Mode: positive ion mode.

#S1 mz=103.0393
85.0289:100[C4H5O2+] 103.0393:49[C4H7O3+ (precursor)] 86.0323:22 84.9603:12 57.0342:8[C3H5O+] 86.0606:8 56.9655:7 58.0659:3 72.0451:3 60.0451:2
Result: Best ion formula, uncertain: C4H7O3+. It comes off at 104 s.

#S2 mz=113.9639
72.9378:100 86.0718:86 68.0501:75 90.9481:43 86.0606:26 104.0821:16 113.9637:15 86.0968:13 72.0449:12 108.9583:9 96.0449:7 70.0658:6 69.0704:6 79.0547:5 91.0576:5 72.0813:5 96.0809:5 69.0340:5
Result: Reads as iron adduct ion (FeC2H4NO+). It comes off at 103 s.

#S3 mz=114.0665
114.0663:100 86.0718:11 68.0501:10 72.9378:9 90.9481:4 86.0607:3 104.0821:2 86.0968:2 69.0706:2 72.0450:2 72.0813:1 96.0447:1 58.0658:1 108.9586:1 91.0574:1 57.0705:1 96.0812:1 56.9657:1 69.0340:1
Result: Best ion formula, uncertain: C4H8N3O+. It comes off at 100 s.

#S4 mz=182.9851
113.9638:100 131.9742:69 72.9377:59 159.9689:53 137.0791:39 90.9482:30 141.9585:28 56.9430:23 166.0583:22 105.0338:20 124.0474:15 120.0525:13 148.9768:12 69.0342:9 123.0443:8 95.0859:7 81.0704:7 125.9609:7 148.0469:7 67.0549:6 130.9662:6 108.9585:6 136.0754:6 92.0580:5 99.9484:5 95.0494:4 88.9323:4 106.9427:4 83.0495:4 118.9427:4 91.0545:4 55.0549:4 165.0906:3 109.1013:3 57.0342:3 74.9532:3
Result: Reads as inorganic or metal-containing ion. A better scan would help confirm this. It comes off at 103 s.

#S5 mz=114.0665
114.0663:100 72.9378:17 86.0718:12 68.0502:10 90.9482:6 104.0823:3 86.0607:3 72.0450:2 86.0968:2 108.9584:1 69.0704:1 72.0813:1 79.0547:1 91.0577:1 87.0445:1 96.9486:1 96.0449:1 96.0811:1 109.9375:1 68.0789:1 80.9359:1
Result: Best ion formula, uncertain: C4H8N3O+. It comes off at 106 s.

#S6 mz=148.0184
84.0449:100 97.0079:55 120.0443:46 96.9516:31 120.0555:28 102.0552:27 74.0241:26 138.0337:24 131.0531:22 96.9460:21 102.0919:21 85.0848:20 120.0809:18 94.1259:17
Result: Low-mass fragments fit 84.0449 C4H6NO+, 74.0241 C2H4NO2+. It comes off at 106 s.

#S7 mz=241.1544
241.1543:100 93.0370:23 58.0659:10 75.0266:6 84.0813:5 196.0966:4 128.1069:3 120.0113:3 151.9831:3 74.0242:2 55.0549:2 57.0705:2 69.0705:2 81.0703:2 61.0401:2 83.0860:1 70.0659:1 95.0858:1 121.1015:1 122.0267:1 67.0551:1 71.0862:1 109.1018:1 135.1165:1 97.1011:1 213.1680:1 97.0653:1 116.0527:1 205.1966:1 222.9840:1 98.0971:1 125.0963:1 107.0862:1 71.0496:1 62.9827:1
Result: Best ion formula, uncertain: C12H21N2O3+. This spectrum alone may not be enough to confirm it. It comes off at 105 s.

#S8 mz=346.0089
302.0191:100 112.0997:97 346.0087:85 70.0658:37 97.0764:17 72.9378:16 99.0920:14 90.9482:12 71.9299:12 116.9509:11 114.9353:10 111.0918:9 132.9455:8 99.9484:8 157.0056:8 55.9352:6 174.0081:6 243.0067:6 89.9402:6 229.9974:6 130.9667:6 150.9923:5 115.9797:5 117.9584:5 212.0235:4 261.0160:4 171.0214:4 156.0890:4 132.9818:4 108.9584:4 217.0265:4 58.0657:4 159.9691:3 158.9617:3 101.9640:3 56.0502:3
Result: Reads as iron adduct ion (FeC10H14N2O8+). It comes off at 102 s.

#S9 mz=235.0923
102.0553:100[C4H8NO2+] 235.0920:50[C8H15N2O6+ (precursor)] 56.0502:46[C3H6N+] 160.0603:35[C6H10NO4+] 132.0654:30[C5H10NO3+] 189.0868:17[C7H13N2O4+] 217.0815:15[C8H13N2O5+] 86.0604:6[C4H8NO+] 88.0397:6[C3H6NO2+] 114.0552:5[C5H8NO2+] 74.0606:4[C3H8NO+] 143.0815:3
Result: Likely Ethylenediaminetriacetic acid, O=C(O)CNCCN(CC(=O)O)CC(=O)O (C8H14N2O6, [M+H]+). It comes off at 104 s.
Possible structures for C8H14N2O6 [M+H]+ (probability): Ethylenediaminetriacetic acid, O=C(O)CNCCN(CC(=O)O)CC(=O)O (0.71); other (0.29)

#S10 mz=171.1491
171.1490:100[C9H19N2O+ (precursor)] 89.0714:68[C3H9N2O+] 72.0451:59[C3H6NO+] 55.0550:18[C4H7+] 83.0860:18[C6H11+] 148.9771:10 69.0705:10[C5H9+] 148.0179:9 97.0078:7 107.0859:6[C8H11+] 95.0858:5[C7H11+] 93.0703:5[C7H9+] 115.0391:5 135.1168:5 79.0548:4[C6H7+] 111.0810:4[C7H11O+] 67.0549:4[C5H7+] 97.0652:4[C6H9O+] 111.0445:4 130.0079:4 125.0968:3[C8H13O+] 55.0186:3[C3H3O+] 57.0342:3[C3H5O+] 120.0237:3 125.1068:3[C7H13N2+] 153.0912:3 83.0497:3[C5H7O+] 97.1016:3[C7H13+] 130.9667:3 100.0760:3[C5H10NO+] 153.0547:3 125.0240:3 101.0795:3 153.1271:3 71.0498:3 125.0598:3
Result: C9H19N2O+; most likely C9H18N2O as [M+H]+. No structure assigned. It comes off at 102 s.
Possible structures for C9H18N2O [M+H]+ (probability): 3-Cyclohexyl-1,1-dimethylurea, CN(C)C(=O)NC1CCCCC1 (0.48); other (0.52)

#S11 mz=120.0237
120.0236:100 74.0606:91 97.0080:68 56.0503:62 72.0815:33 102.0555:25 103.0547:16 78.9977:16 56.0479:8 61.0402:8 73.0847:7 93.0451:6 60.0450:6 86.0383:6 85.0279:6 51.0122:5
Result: Low-mass fragments fit 60.0450 C2H6NO+. It comes off at 101 s.

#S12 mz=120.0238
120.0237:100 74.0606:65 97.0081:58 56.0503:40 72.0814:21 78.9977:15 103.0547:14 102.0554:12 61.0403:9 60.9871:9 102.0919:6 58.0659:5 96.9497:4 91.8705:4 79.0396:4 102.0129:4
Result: Unassigned. It comes off at 107 s.

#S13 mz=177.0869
102.0553:100[C4H8NO2+] 56.0503:46[C3H6N+] 177.0869:15[C6H13N2O4+ (precursor)] 146.9612:7 128.9507:7 131.0813:6[C5H11N2O2+] 55.9352:5 153.9555:4 135.9453:4 160.0606:3 159.0762:3
Result: Likely Ethylenediaminediacetic acid, O=C(O)CNCCNCC(=O)O (C6H12N2O4, [M+H]+). It comes off at 103 s.
Possible structures for C6H12N2O4 [M+H]+ (probability): Ethylenediaminediacetic acid, O=C(O)CNCCNCC(=O)O (0.71); 2-[2-aminoethyl(carboxymethyl)amino]acetic acid, NCCN(CC(=O)O)CC(=O)O (0.11); other (0.18)

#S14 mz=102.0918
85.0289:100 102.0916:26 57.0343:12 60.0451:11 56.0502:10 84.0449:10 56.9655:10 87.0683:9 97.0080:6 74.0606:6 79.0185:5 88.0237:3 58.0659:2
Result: Best ion formula, uncertain: C5H12NO+. Much of the strong signal is not assigned to this ion. It comes off at 107 s.

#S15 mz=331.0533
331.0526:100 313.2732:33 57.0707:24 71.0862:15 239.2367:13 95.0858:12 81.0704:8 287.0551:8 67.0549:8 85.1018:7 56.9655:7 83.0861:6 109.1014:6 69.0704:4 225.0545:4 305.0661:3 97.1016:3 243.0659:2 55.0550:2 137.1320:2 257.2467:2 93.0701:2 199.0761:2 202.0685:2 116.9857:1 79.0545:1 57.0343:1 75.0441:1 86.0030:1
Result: Low-mass fragments fit 109.1014 C8H13+, 97.1016 C7H13+, 95.0858 C7H11+, 93.0701 C7H9+, 85.1018 C6H13+, 83.0861 C6H11+, 81.0704 C6H9+, 71.0862 C5H11+, 69.0704 C5H9+, 67.0549 C5H7+. It comes off at 104 s.

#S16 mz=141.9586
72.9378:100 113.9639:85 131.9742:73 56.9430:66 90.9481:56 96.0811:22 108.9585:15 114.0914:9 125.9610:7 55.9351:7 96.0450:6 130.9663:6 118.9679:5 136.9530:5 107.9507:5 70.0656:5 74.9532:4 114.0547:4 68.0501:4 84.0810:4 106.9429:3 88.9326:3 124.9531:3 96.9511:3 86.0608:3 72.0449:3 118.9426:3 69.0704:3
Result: Reads as inorganic or metal-containing ion. It comes off at 105 s.

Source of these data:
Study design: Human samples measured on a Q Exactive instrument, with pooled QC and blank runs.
Sample: method: Q Exactive; run type: pooled QC
Data set: data grenoble-08-06-2020-blabla
